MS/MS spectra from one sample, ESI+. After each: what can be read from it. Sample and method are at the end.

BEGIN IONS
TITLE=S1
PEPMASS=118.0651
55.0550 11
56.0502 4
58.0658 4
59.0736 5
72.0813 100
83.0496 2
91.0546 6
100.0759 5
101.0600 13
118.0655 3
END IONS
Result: Composition C8H8N+; not identified further. Much of the strong signal is not assigned to this ion. Elutes at 184 s.

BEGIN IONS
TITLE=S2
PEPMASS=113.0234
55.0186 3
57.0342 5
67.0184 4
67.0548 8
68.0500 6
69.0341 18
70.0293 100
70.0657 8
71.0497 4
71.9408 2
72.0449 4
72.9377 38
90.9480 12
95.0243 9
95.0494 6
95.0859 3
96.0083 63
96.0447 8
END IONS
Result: Ion formula probably C5H5O3+. The call may need more than this one scan. Elutes at 184 s.

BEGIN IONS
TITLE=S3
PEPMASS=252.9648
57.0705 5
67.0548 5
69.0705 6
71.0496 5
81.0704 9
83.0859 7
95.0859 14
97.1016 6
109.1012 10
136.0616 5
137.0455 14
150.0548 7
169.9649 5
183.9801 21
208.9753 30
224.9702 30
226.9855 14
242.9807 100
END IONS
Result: Losses from the precursor: CO to 224.9702, CO2 to 208.9753. No confident formula. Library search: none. Elutes at 184 s.

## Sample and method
Species: Mus musculus
This injection: treatment: high-fat diet
Project: The effect of Hyperoside in High-fat Fed mus on Metabolism
